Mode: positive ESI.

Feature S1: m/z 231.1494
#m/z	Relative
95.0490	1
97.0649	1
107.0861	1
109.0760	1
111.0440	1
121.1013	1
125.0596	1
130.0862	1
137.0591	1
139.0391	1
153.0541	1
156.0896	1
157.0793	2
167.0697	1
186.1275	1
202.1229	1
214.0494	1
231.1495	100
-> Neutral losses: CH3NO to 186.1275. By mass alone: 121.1013 C9H13+, 109.0760 C6H9N2+, 97.0649 C6H9O+, 95.0490 C6H7O+. No confident formula. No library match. Retention 103 s.

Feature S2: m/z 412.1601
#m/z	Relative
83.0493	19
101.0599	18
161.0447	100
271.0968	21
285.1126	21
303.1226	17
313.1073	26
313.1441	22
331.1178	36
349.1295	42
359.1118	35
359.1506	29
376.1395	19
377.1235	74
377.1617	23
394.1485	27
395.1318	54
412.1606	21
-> Likely formula C19H22O9 ([M+NH4]+, ion C19H26NO9+). Retention 242 s.
Fragment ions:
83.0493 C5H7O+
101.0599 C5H9O2+
161.0447 C6H9O5+
271.0968 C16H15O4+
285.1126 C17H17O4+
303.1226 C17H19O5+
313.1073 C18H17O5+ (loss of CH9NO4)
331.1178 C18H19O6+ (loss of CH7NO3)
359.1118 C19H19O7+ (loss of 2 H2O + NH3)
376.1395 C19H22NO7+ (loss of 2 H2O)
377.1235 C19H21O8+ (loss of H2O + NH3)
412.1606 C19H26NO9+ (precursor)

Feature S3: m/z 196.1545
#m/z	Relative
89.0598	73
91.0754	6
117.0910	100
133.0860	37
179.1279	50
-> [M+NH4]+ of C8H18O4, probably 2-[2-(2-Ethoxyethoxy)ethoxy]ethanol, CCOCCOCCOCCO. Likely class: Organooxygen compounds. Retention 180 s.
Fragment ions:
89.0598 C4H9O2+
91.0754 C4H11O2+
117.0910 C6H13O2+ (*CCOCCOCC)
133.0860 C6H13O3+ (loss of C2H9NO)
179.1279 C8H19O4+ (loss of NH3)
Possible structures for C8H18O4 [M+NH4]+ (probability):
2-[2-(2-Ethoxyethoxy)ethoxy]ethanol, CCOCCOCCOCCO (0.74)
none of these (0.26)

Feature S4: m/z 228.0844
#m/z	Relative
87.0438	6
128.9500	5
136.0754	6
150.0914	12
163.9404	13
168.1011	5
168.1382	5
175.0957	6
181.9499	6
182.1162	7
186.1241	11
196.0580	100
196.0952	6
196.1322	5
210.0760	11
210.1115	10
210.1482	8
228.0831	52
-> Likely formula C8H15NO5 ([M+Na]+, ion C8H15NNaO5+). Retention 90 s.
Fragment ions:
87.0438 C4H7O2+
136.0754 C8H10NO+ (loss of H5NaO4)
175.0957 C8H15O4+ (loss of NNaO)
196.0580 C7H11NNaO4+ (loss of CH4O)
228.0831 C8H15NNaO5+ (precursor)

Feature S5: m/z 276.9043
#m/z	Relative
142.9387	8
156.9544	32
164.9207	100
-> Reads as inorganic or metal-containing ion. Retention 44 s.

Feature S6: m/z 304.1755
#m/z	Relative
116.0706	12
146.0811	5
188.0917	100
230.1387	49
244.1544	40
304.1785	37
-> Likely formula C14H25NO6 ([M+H]+, ion C14H26NO6+). Likely class: Carboxylic acids and derivatives. Retention 259 s.
Fragment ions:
116.0706 C5H10NO2+
146.0811 C6H12NO3+
188.0917 C8H14NO4+
230.1387 C11H20NO4+ (loss of C3H6O2)
244.1544 C12H22NO4+ (loss of C2H4O2)
304.1785 C14H26NO6+ (precursor)

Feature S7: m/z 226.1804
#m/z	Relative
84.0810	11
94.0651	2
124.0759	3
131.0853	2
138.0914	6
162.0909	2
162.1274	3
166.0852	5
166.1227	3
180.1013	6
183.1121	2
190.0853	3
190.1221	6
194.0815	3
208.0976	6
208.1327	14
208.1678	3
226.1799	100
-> Best ion formula, uncertain: C13H24NO2+. This ion alone may not settle the call. Retention 208 s.

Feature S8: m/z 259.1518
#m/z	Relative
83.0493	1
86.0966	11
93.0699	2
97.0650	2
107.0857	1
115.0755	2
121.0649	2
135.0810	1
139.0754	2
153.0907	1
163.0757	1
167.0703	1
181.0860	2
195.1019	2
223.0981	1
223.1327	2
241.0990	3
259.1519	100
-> By mass alone: 107.0857 C8H11+, 93.0699 C7H9+, 86.0966 C5H12N+. Possible markers: 86.0966 (leucine or isoleucine immonium). No confident formula. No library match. Retention 243 s.

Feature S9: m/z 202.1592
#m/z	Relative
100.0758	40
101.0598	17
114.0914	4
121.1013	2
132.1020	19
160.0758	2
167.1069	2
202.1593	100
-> No confident formula. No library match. Retention 319 s.

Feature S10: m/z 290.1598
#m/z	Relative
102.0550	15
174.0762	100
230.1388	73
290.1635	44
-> Best ion formula, uncertain: C13H24NO6+. Likely class: Carboxylic acids and derivatives. Retention 205 s.
Fragment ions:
102.0550 C4H8NO2+
174.0762 C7H12NO4+
230.1388 C11H20NO4+ (loss of C2H4O2)

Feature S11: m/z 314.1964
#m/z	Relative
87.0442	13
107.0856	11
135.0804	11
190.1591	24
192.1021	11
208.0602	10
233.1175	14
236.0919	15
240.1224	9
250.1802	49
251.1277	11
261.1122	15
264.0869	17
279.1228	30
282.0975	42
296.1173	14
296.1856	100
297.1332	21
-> Likely formula C16H27NO5 ([M+H]+, ion C16H28NO5+). Retention 257 s.
Fragment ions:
87.0442 C4H7O2+
107.0856 C8H11+
135.0804 C9H11O+
190.1591 C13H20N+
233.1175 C14H17O3+ (loss of C2H11NO2)
240.1224 C12H18NO4+ (loss of C4H10O)
250.1802 C15H24NO2+ (loss of CH2O2 + H2O)
251.1277 C14H19O4+ (loss of C2H9NO)
296.1856 C16H26NO4+ (loss of H2O)

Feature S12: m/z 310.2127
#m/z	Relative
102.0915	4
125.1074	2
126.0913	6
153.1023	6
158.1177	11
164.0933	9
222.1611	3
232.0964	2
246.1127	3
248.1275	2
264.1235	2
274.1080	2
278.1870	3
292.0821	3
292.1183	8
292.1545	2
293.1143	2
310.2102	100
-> Neutral losses: CH4O to 278.1870. By mass alone: 158.1177 C8H16NO2+, 153.1023 C8H13N2O+, 126.0913 C7H12NO+, 125.1074 C7H13N2+, 102.0915 C5H12NO+. No confident formula. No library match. Retention 188 s.

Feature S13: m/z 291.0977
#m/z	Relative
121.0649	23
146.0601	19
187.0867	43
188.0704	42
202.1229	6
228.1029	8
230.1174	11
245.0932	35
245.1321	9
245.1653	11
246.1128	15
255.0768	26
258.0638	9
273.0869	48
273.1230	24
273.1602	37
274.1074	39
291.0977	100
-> Likely formula C14H14N2O5 ([M+H]+, ion C14H15N2O5+). Retention 199 s.
Fragment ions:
121.0649 C8H9O+
146.0601 C9H8NO+
187.0867 C11H11N2O+
188.0704 C11H10NO2+
255.0768 C14H11N2O3+ (loss of 2 H2O)
258.0638 C13H10N2O4+•
273.0869 C14H13N2O4+ (loss of H2O)
291.0977 C14H15N2O5+ (precursor)

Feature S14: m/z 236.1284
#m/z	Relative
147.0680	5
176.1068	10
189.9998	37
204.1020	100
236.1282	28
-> Likely formula C13H17NO3 ([M+H]+, ion C13H18NO3+). Retention 241 s.
Fragment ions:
176.1068 C11H14NO+ (loss of C2H4O2)
204.1020 C12H14NO2+ (loss of CH4O)
236.1282 C13H18NO3+ (precursor)

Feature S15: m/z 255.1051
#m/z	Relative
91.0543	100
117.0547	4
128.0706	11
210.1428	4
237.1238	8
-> By mass alone: 128.0706 C6H10NO2+, 91.0543 C7H7+. Possible markers: 91.0543 (benzyl or tropylium). No confident formula. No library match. Retention 170 s.

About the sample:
Source given for the study: environmental samples
Mass spectrometer: Q Exactive
Preparation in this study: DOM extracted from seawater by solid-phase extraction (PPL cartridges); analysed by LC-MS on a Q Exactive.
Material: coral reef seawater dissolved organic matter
Extract: solid-phase extraction (PPL)
Setting: coral reef
Method: Q Exactive LC-MS
Title: DOM - Curacao Coral Reef
Accession: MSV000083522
